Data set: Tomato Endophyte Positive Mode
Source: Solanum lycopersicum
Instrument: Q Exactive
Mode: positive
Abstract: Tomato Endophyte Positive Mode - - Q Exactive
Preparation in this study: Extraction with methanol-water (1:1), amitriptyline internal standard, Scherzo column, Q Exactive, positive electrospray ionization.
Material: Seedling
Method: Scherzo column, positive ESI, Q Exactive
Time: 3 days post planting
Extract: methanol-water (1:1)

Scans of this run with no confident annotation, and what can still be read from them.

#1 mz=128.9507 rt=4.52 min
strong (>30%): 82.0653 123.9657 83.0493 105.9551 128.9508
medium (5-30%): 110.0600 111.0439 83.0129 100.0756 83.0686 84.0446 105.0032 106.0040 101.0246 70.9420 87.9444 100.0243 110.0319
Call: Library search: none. Formula: undetermined.

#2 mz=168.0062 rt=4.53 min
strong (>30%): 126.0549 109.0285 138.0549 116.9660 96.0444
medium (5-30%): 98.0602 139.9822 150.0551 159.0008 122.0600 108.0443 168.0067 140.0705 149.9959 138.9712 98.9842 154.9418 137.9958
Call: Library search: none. Formula: undetermined. Neutral losses: H2O to 149.9959, CH2O to 137.9958.

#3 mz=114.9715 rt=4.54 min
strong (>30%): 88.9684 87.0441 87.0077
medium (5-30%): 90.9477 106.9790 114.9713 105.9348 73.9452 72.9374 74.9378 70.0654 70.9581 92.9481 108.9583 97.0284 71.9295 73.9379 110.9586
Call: Likely inorganic or metal-containing ion. Estimated probability 0.80.

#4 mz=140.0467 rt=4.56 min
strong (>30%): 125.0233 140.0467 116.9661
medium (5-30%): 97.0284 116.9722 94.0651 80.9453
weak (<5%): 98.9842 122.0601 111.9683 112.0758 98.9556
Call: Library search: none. Formula: undetermined. Low-mass fragments fit 125.0233 C6H5O3+, 97.0284 C5H5O2+.

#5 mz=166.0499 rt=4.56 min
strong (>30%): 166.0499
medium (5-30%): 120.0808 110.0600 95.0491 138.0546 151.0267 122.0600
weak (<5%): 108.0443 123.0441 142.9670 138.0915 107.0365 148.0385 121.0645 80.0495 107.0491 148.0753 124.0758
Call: C8H8NO3+; most likely C8H7NO3 as [M+H]+. No structure assigned. Estimated probability 0.88.
Peaks:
  m/z 166.0499 C8H8NO3+ (precursor)
  m/z 151.0267 C7H5NO3+•
  m/z 148.0385 C8H6NO2+
  m/z 138.0546 C7H8NO2+
  m/z 123.0441 C7H7O2+
  m/z 122.0600 C7H8NO+
  m/z 110.0600 C6H8NO+
  m/z 108.0443 C6H6NO+
  m/z 107.0491 C7H7O+
  m/z 95.0491 C6H7O+
  m/z 80.0495 C5H6N+
Candidates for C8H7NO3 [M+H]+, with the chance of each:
  0.46 Coixol, COc1ccc2nc(O)oc2c1
  0.11 5-methoxy-3H-1,3-benzoxazol-2-one, COc1ccc2oc(=O)[nH]c2c1
  0.43 not listed

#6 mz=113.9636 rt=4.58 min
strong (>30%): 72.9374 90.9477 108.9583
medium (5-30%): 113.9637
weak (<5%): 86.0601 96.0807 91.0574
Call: Reads as iron adduct ion (FeC2H4NO+). Estimated probability 0.97.

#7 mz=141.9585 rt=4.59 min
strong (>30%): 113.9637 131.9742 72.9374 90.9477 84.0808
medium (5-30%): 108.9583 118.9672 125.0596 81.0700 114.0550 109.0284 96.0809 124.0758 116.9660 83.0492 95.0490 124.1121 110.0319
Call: Likely inorganic or metal-containing ion. Estimated probability 0.80.

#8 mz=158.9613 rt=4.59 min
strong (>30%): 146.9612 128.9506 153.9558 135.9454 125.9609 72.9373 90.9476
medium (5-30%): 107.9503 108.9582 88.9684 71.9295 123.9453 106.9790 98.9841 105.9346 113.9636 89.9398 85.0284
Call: Likely inorganic or metal-containing ion. Estimated probability 0.80.

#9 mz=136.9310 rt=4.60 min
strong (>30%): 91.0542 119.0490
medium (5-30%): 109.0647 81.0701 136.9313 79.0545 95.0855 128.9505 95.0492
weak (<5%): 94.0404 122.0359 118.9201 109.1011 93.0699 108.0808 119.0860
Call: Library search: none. Formula: undetermined.

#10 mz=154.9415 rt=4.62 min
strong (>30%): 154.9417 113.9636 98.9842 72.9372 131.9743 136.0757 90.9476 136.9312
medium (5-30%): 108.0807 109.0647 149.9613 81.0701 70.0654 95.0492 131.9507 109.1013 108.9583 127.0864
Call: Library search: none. Formula: undetermined. Neutral losses: H2O to 136.9312.

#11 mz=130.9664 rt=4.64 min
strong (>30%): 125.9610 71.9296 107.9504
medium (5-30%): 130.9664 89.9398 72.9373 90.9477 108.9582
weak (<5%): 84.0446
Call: Likely inorganic or metal-containing ion. Estimated probability 0.80.

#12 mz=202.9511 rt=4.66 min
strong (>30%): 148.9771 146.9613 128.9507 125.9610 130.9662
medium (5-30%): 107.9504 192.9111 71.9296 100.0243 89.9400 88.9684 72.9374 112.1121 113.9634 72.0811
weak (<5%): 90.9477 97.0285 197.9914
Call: Likely inorganic or metal-containing ion. Estimated probability 0.80.

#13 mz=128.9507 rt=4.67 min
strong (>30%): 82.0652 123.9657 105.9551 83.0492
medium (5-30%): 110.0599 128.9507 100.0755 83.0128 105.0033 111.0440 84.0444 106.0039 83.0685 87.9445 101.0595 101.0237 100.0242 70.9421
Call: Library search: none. Formula: undetermined.

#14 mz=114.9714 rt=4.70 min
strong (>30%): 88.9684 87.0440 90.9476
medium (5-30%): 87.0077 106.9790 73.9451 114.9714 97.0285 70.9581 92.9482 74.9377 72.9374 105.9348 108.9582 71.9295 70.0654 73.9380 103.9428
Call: Likely inorganic or metal-containing ion. Estimated probability 0.80.

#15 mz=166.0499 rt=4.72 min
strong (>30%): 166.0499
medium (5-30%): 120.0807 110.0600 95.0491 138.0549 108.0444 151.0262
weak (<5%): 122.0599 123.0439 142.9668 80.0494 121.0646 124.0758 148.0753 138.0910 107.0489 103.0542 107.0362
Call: C8H8NO3+; most likely C8H7NO3 as [M+H]+. No structure assigned. Estimated probability 0.88.
Peaks:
  m/z 166.0499 C8H8NO3+ (precursor)
  m/z 151.0262 C7H5NO3+•
  m/z 138.0549 C7H8NO2+
  m/z 123.0439 C7H7O2+
  m/z 122.0599 C7H8NO+
  m/z 110.0600 C6H8NO+
  m/z 108.0444 C6H6NO+
  m/z 107.0489 C7H7O+
  m/z 95.0491 C6H7O+
  m/z 80.0494 C5H6N+
Candidates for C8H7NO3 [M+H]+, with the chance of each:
  0.46 Coixol, COc1ccc2nc(O)oc2c1
  0.11 5-methoxy-3H-1,3-benzoxazol-2-one, COc1ccc2oc(=O)[nH]c2c1
  0.43 not listed

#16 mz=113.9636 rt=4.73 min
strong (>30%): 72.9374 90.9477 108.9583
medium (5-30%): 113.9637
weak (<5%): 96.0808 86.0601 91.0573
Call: Reads as iron adduct ion (FeC2H4NO+). Estimated probability 0.97.

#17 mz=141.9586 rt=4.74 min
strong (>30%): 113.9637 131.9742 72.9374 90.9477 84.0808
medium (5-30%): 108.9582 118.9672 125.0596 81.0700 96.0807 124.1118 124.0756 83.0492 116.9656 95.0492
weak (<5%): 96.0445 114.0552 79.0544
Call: Likely inorganic or metal-containing ion. Estimated probability 0.80.

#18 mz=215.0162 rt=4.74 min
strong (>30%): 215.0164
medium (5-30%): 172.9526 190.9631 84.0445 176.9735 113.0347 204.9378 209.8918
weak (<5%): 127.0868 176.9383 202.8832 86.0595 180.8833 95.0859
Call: Likely inorganic or metal-containing ion. A better scan would help confirm this. Estimated probability 0.78.

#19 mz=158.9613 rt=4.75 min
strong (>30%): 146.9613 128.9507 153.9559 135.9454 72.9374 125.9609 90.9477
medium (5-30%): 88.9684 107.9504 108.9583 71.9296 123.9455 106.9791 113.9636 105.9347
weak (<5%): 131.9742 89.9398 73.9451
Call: Likely inorganic or metal-containing ion. Estimated probability 0.80.

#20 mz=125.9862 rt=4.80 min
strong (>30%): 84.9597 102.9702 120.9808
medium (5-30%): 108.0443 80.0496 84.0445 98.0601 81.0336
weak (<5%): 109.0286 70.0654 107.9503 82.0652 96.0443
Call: Reads as calcium adduct ion (CaC3H4NO2+). Estimated probability 0.65.

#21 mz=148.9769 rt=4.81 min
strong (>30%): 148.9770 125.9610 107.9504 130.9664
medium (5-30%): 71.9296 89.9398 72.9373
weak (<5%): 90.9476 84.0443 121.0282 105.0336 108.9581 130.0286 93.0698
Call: Reads as iron adduct ion (FeC2H7NO3+). Estimated probability 0.97.

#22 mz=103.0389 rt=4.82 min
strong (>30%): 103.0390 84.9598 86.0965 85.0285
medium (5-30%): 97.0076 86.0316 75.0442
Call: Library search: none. Formula: undetermined. Neutral losses: H2O to 85.0285, CO to 75.0442. Low-mass fragments fit 85.0285 C4H5O2+, 75.0442 C3H7O2+.

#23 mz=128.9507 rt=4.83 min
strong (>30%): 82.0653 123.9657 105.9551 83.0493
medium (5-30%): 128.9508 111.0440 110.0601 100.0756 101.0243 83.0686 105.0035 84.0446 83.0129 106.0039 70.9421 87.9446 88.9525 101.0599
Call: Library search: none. Formula: undetermined.

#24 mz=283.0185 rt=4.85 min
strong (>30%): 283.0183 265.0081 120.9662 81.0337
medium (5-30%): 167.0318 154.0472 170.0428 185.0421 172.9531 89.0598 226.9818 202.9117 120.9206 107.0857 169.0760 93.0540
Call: C6H13NaO9P+; most likely C6H13O9P as [M+Na]+. No structure assigned. Estimated probability 0.81.
Peaks:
  m/z 283.0183 C6H13NaO9P+ (precursor)
  m/z 265.0081 C6H11NaO8P+
  m/z 185.0421 C6H10NaO5+
  m/z 93.0540 C3H9O3+
  m/z 89.0598 C4H9O2+
  m/z 81.0337 C5H5O+
Candidates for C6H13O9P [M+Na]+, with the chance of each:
  0.07 fructose 1-phosphate, O=C(COP(=O)(O)O)C(O)C(O)C(O)CO
  0.06 Glucose 6-phosphate, O=P(O)(O)OCC1OC(O)C(O)C(O)C1O
  0.87 not listed

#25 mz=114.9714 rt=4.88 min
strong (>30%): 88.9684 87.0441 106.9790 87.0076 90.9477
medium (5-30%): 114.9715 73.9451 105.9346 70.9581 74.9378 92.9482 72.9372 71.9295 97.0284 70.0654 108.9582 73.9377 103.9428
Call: Likely inorganic or metal-containing ion. Estimated probability 0.80.
